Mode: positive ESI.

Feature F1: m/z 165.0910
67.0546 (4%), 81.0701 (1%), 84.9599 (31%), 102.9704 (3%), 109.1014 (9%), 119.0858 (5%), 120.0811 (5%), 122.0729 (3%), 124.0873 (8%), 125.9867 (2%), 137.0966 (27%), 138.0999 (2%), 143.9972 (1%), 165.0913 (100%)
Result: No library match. Formula: undetermined. Neutral losses: CO to 137.0966, CH2O2 to 119.0858. By mass alone: 137.0966 C9H13O+, 124.0873 C6H10N3+, 120.0811 C8H10N+, 119.0858 C9H11+, 109.1014 C8H13+, 67.0546 C5H7+. RT 353 s.

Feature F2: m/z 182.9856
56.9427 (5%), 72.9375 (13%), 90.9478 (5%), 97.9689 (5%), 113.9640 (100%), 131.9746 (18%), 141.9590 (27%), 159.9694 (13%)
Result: Likely inorganic or metal-containing ion. RT 339 s.

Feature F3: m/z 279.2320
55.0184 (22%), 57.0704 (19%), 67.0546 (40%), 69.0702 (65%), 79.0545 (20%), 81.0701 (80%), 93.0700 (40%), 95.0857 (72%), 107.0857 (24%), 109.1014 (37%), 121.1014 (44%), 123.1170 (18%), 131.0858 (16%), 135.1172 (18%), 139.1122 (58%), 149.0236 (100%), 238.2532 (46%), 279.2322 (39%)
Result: Ion formula C18H31O2+; adduct and structure open. Likely class: Fatty Acyls. RT 350 s.
Peaks: 55.0184: C3H3O+ | 57.0704: C4H9+ | 67.0546: C5H7+ | 69.0702: C5H9+ | 79.0545: C6H7+ | 81.0701: C6H9+ | 93.0700: C7H9+ | 95.0857: C7H11+ | 107.0857: C8H11+ | 109.1014: C8H13+ | 121.1014: C9H13+ | 123.1170: C9H15+ | 131.0858: C10H11+ | 135.1172: C10H15+ | 139.1122: C9H15O+ | 279.2322: precursor

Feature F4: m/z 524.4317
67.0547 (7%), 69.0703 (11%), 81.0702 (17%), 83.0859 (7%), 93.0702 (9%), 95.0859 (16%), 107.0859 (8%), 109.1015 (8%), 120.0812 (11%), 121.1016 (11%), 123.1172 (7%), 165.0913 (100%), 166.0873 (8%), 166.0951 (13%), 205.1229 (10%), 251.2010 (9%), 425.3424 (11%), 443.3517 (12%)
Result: Likely formula C31H54O5 ([M+NH4]+, ion C31H58NO5+). RT 340 s.
Peaks: 67.0547: C5H7+ | 69.0703: C5H9+ | 81.0702: C6H9+ | 83.0859: C6H11+ | 93.0702: C7H9+ | 95.0859: C7H11+ | 107.0859: C8H11+ | 109.1015: C8H13+ | 121.1016: C9H13+ | 123.1172: C9H15+ | 165.0913: C10H13O2+ | 166.0873: C9H12NO2+ | 205.1229: C13H17O2+ | 251.2010: C16H27O2+ | 425.3424: C29H45O2+ | 443.3517: C29H47O3+

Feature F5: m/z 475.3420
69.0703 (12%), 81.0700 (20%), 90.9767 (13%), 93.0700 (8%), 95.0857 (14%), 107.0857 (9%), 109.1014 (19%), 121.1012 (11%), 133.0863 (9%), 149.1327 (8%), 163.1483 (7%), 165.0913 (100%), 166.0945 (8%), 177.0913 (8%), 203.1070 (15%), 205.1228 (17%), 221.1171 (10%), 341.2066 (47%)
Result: Likely formula C29H46O5 ([M+H]+, ion C29H47O5+). Likely class: Prenol lipids. RT 349 s.
Peaks: 69.0703: C5H9+ | 81.0700: C6H9+ | 93.0700: C7H9+ | 95.0857: C7H11+ | 107.0857: C8H11+ | 109.1014: C8H13+ | 121.1012: C9H13+ | 149.1327: C11H17+ | 163.1483: C12H19+ | 165.0913: C10H13O2+ | 177.0913: C11H13O2+ | 203.1070: C13H15O2+ | 205.1228: C13H17O2+ | 221.1171: C13H17O3+

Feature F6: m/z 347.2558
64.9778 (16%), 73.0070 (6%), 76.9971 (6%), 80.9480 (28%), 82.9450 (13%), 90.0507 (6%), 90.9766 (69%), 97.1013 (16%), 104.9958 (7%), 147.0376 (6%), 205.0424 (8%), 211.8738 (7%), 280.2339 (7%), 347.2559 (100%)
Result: Best ion formula, uncertain: C20H36NaO3+. This ion alone may not settle the call. Much of the strong signal is not assigned to this ion. RT 342 s.

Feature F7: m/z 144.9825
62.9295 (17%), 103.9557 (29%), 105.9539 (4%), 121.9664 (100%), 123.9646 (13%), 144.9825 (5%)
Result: Likely inorganic or metal-containing ion. RT 344 s.

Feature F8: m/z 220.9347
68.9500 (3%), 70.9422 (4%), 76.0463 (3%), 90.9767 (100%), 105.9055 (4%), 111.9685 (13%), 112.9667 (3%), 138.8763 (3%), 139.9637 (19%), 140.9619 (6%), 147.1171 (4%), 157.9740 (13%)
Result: Likely inorganic or metal-containing ion. RT 344 s.

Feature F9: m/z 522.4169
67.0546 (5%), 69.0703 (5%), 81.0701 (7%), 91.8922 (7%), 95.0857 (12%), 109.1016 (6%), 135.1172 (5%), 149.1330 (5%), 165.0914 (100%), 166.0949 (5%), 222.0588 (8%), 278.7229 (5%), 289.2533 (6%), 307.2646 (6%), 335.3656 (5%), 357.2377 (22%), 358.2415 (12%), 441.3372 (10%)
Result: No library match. Candidate ion formulas, none certain: C31H56NO5+ (score 0.39, explains 66%). By mass alone: 149.1330 C11H17+, 135.1172 C10H15+, 109.1016 C8H13+, 95.0857 C7H11+, 81.0701 C6H9+, 69.0703 C5H9+, 67.0546 C5H7+. RT 353 s.

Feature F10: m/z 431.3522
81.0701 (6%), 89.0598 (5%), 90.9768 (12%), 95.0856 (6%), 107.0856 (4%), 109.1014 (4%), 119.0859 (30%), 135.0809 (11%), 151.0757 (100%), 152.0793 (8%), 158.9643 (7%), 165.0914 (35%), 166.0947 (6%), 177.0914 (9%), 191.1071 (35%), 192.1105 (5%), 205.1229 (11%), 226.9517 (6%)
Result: Likely formula C28H46O3 ([M+H]+, ion C28H47O3+). Likely class: Prenol lipids. RT 352 s.
Peaks: 81.0701: C6H9+ | 95.0856: C7H11+ | 119.0859: C9H11+ | 135.0809: C9H11O+ | 151.0757: C9H11O2+ | 165.0914: C10H13O2+ | 177.0914: C11H13O2+ | 191.1071: C12H15O2+ | 205.1229: C13H17O2+

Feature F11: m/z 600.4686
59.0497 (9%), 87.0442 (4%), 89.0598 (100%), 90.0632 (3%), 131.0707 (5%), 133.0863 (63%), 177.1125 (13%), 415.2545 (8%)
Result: Likely Polidocanol, CCCCCCCCCCCCOCCOCCOCCOCCOCCOCCOCCOCCOCCO or a close isomer (C30H62O10, [M+NH4]+). Likely class: Organooxygen compounds. RT 354 s.
Peaks: 59.0497: C3H7O+ | 87.0442: C4H7O2+ | 89.0598: C4H9O2+ | 131.0707: C6H11O3+ | 133.0863: C6H13O3+ | 177.1125: C8H17O4+ | 415.2545: C18H39O10+
Possible structures for C30H62O10 [M+NH4]+ (probability): Polidocanol, CCCCCCCCCCCCOCCOCCOCCOCCOCCOCCOCCOCCOCCO (0.85) | other (0.15)

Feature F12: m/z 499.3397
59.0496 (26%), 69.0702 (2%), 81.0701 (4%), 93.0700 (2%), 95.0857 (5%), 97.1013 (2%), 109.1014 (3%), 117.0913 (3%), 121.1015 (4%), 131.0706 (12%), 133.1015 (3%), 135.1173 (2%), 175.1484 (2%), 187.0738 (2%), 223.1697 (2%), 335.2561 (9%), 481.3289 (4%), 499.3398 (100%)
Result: Best ion formula, uncertain: C29H48NaO5+. RT 346 s.
Peaks: 59.0496: C3H7O+ | 69.0702: C5H9+ | 81.0701: C6H9+ | 93.0700: C7H9+ | 95.0857: C7H11+ | 97.1013: C7H13+ | 109.1014: C8H13+ | 117.0913: C6H13O2+ | 121.1015: C9H13+ | 131.0706: C6H11O3+ | 133.1015: C10H13+ | 135.1173: C10H15+ | 175.1484: C13H19+ | 187.0738: C10H12NaO2+ | 223.1697: C14H23O2+ | 335.2561: C19H36NaO3+ | 481.3289: C29H46NaO4+ | 499.3398: precursor

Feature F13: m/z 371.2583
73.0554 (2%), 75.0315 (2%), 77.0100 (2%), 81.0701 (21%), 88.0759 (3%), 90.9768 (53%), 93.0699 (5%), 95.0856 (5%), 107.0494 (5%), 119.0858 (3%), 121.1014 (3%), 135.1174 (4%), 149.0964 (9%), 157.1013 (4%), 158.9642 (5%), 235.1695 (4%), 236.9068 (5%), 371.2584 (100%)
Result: Best ion formula, uncertain: C24H35O3+. RT 348 s.

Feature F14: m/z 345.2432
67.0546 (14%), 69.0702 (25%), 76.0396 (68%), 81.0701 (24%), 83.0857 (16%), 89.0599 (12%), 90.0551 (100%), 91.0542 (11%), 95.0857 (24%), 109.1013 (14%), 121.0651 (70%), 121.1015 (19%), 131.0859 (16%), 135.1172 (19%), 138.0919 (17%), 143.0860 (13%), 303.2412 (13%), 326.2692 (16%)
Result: Best ion formula, uncertain: C22H33O3+. RT 345 s.
Peaks: 67.0546: C5H7+ | 69.0702: C5H9+ | 81.0701: C6H9+ | 83.0857: C6H11+ | 91.0542: C7H7+ | 95.0857: C7H11+ | 109.1013: C8H13+ | 121.0651: C8H9O+ | 121.1015: C9H13+ | 131.0859: C10H11+ | 135.1172: C10H15+ | 143.0860: C11H11+

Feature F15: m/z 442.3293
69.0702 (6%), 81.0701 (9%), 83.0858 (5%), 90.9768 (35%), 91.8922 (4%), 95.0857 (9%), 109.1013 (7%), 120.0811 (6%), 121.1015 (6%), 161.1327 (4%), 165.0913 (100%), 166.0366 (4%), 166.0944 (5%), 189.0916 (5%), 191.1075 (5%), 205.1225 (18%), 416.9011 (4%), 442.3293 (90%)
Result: Likely formula C26H45NO3 ([M+Na]+, ion C26H45NNaO3+). This ion alone may not settle the call. RT 349 s.
Peaks: 69.0702: C5H9+ | 81.0701: C6H9+ | 83.0858: C6H11+ | 95.0857: C7H11+ | 109.1013: C8H13+ | 120.0811: C8H10N+ | 121.1015: C9H13+ | 165.0913: C10H13O2+ | 189.0916: C12H13O2+ | 191.1075: C12H15O2+ | 205.1225: C13H17O2+ | 442.3293: precursor

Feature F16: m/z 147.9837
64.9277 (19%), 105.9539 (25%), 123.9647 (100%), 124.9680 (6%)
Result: Likely inorganic or metal-containing ion. RT 344 s.

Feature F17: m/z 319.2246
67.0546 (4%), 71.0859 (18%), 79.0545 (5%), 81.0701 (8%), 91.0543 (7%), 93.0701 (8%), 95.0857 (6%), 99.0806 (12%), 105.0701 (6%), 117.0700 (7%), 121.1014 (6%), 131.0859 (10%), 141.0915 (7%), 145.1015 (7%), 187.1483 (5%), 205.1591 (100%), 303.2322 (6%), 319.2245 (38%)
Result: Probably FA 18:2;O, C18H32O3, as [M+Na]+. This ion alone may not settle the call. RT 348 s.
Peaks: 67.0546: C5H7+ | 71.0859: C5H11+ | 79.0545: C6H7+ | 81.0701: C6H9+ | 91.0543: C7H7+ | 93.0701: C7H9+ | 95.0857: C7H11+ | 99.0806: C6H11O+ | 105.0701: C8H9+ | 117.0700: C9H9+ | 121.1014: C9H13+ | 131.0859: C10H11+ | 141.0915: C8H13O2+ | 145.1015: C11H13+ | 205.1591: C14H21O+ | 319.2245: precursor

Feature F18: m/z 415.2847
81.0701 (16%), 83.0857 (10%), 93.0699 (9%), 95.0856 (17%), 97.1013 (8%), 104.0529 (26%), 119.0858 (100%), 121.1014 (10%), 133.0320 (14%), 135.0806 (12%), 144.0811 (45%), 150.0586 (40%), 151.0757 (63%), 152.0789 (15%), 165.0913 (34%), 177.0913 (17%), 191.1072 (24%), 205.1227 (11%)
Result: Best ion formula, uncertain: C26H39O4+. RT 344 s.
Peaks: 81.0701: C6H9+ | 83.0857: C6H11+ | 93.0699: C7H9+ | 95.0856: C7H11+ | 97.1013: C7H13+ | 119.0858: C9H11+ | 121.1014: C9H13+ | 135.0806: C9H11O+ | 151.0757: C9H11O2+ | 165.0913: C10H13O2+ | 177.0913: C11H13O2+ | 191.1072: C12H15O2+ | 205.1227: C13H17O2+

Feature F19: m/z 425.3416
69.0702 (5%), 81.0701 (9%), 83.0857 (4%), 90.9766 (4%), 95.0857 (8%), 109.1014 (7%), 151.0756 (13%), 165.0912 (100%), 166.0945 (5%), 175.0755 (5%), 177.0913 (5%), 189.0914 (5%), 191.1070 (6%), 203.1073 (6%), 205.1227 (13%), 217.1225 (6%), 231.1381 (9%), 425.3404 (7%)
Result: Tentatively alpha-Tocotrienol, CC(C)=CCCC(C)=CCCC(C)=CCCC1(C)CCc2c(C)c(O)c(C)c(C)c2O1 (C29H44O2, [M+H]+). Likely class: Prenol lipids. RT 351 s.
Peaks: 69.0702: C5H9+ | 81.0701: C6H9+ | 95.0857: C7H11+ | 109.1014: C8H13+ | 151.0756: C9H11O2+ | 165.0912: C10H13O2+ | 175.0755: C11H11O2+ | 177.0913: C11H13O2+ | 189.0914: C12H13O2+ | 191.1070: C12H15O2+ | 203.1073: C13H15O2+ | 205.1227: C13H17O2+ | 217.1225: C14H17O2+ | 231.1381: C15H19O2+ | 425.3404: precursor
Possible structures for C29H44O2 [M+H]+ (probability): alpha-Tocotrienol, CC(C)=CCCC(C)=CCCC(C)=CCCC1(C)CCc2c(C)c(O)c(C)c(C)c2O1 (0.65) | C=CC(=C(C)CCC=C(C)CCCC(C)C)C1(C)CCc2c(C)c(O)c(C)c(C)c2O1 (0.03) | other (0.32)

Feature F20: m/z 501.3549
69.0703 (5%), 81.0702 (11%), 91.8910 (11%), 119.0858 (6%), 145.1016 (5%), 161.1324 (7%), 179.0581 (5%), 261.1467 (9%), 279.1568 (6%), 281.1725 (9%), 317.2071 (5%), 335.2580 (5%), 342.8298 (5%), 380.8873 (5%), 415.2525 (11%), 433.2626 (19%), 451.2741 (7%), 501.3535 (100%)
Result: Ion formula C29H50NaO5+; adduct and structure open. This ion alone may not settle the call. RT 346 s.

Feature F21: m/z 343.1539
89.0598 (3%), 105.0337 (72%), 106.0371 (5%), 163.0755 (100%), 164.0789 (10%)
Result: Tentatively Di(propylene glycol) dibenzoate, CC(COCC(C)OC(=O)c1ccccc1)OC(=O)c1ccccc1 (C20H22O5, [M+H]+). Likely class: Benzene and substituted derivatives. RT 339 s.
Peaks: 105.0337: C7H5O+ | 163.0755: C10H11O2+
Possible structures for C20H22O5 [M+H]+ (probability): Di(propylene glycol) dibenzoate, CC(COCC(C)OC(=O)c1ccccc1)OC(=O)c1ccccc1 (0.61) | 2-(2-benzoyloxypropoxy)propyl benzoate, CC(COC(=O)c1ccccc1)OCC(C)OC(=O)c1ccccc1 (0.11) | 3-(3-benzoyloxypropoxy)propyl benzoate, O=C(OCCCOCCCOC(=O)c1ccccc1)c1ccccc1 (0.10) | 2-(1-benzoyloxypropan-2-yloxy)propyl benzoate, CC(COC(=O)c1ccccc1)OC(C)COC(=O)c1ccccc1 (0.09) | other (0.09)

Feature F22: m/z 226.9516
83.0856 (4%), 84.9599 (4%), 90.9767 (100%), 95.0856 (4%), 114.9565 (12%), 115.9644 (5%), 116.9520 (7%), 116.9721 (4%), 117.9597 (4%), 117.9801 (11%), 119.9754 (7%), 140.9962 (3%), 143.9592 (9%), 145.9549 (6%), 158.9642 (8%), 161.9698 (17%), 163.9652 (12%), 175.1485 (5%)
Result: Likely inorganic or metal-containing ion. RT 352 s.

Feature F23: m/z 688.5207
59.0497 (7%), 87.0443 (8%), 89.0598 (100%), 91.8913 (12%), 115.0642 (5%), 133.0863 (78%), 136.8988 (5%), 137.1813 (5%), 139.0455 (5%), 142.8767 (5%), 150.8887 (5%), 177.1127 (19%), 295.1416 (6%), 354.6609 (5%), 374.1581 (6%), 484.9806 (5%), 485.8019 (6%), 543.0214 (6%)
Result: [M+NH4]+ of C34H70O12; a weak lead is CCCCCCCCCCCCOCCOCCOCCOCCOCCOCCOCCOCCOCCOCCOCCO or something close to it. RT 351 s.
Peaks: 59.0497: C3H7O+ | 87.0443: C4H7O2+ | 89.0598: C4H9O2+ | 133.0863: C6H13O3+ | 177.1127: C8H17O4+
Possible structures for C34H70O12 [M+NH4]+ (probability): CCCCCCCCCCCCOCCOCCOCCOCCOCCOCCOCCOCCOCCOCCOCCO (0.65) | other (0.35)

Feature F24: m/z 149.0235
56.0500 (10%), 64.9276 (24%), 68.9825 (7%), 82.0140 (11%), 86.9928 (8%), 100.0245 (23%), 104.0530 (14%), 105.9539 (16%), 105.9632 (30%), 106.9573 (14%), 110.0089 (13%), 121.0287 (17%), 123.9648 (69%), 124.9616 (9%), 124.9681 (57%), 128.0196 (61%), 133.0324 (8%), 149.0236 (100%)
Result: Ion formula C8H5O3+; adduct and structure open. May be an in-source fragment. Much of the strong signal is not assigned to this ion. RT 348 s.

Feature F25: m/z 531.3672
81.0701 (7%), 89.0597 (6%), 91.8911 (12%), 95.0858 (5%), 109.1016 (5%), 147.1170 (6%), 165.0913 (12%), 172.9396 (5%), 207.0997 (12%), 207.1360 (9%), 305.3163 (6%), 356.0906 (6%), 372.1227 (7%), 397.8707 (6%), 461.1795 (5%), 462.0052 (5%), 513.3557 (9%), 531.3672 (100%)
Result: Best ion formula, uncertain: C30H52NaO6+. This scan alone may not settle the call. RT 346 s.

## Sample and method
Source: Homo sapiens
Acquired on: Q Exactive
Study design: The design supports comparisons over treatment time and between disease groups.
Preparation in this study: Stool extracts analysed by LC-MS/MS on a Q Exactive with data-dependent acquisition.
Time: week 2
Material: feces
Clinical group: Crohn's disease
Project: Untargeted Metabolomics Samples UCSD
